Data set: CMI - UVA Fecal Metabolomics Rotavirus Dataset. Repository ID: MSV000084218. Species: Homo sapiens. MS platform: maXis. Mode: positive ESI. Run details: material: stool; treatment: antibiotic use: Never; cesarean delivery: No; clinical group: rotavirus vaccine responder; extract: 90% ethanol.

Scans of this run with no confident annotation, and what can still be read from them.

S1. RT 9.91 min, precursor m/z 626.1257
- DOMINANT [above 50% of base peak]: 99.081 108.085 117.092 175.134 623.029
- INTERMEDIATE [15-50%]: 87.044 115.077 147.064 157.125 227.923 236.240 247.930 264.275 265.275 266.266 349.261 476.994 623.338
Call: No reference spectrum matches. Formula: undetermined. Fragments with one fitting formula: 117.092 C6H13O2+, 115.077 C6H11O2+, 87.044 C4H7O2+.

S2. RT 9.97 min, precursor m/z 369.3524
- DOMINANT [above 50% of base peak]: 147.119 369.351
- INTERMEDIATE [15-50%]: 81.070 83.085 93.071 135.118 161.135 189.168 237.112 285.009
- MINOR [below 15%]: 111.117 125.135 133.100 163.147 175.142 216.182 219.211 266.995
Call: Peaks explained: 135.118 C10H15+, 93.071 C7H9+, 83.085 C6H11+, 81.070 C6H9+. Best ion formula, uncertain: C27H45+.

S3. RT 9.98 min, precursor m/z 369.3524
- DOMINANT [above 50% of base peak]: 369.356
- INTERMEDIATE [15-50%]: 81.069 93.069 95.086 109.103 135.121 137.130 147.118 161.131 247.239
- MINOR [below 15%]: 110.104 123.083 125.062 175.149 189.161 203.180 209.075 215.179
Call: Main product ions: 215.179 C16H23+, 203.180 C15H23+, 147.118 C11H15+, 95.086 C7H11+. Ion formula C27H45+; adduct and structure open.

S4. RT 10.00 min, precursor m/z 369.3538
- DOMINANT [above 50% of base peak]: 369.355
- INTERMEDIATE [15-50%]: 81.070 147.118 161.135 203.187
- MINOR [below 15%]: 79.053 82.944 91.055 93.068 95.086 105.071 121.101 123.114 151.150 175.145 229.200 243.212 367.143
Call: Assigned ions: 147.118 C11H15+, 81.070 C6H9+. Best ion formula, uncertain: C27H45+.

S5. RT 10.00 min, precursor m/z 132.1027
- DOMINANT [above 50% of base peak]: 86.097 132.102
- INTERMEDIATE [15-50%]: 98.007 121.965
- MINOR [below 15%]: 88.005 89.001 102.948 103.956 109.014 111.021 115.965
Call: Likely formula C6H13NO2 ([M+H]+, ion C6H14NO2+). Likely class: Carboxylic acids and derivatives. A better scan would help confirm this.

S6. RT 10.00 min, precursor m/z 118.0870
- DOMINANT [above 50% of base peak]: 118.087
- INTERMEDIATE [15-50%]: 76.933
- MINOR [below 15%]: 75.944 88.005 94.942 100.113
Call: Best ion formula, uncertain: C5H12NO2+.

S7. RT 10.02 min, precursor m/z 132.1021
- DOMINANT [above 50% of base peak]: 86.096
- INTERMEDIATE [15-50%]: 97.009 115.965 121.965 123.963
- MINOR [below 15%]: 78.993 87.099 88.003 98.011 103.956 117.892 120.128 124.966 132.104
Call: [M+H]+ of C6H13NO2; a weak lead is Leucine, CC(C)CC(N)C(=O)O or something close to it. Likely class: Carboxylic acids and derivatives.
Candidates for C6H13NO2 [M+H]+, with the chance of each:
Leucine, CC(C)CC(N)C(=O)O: 67%
Isoleucine, CCC(C)C(N)C(=O)O: 6%
none of these: 27%
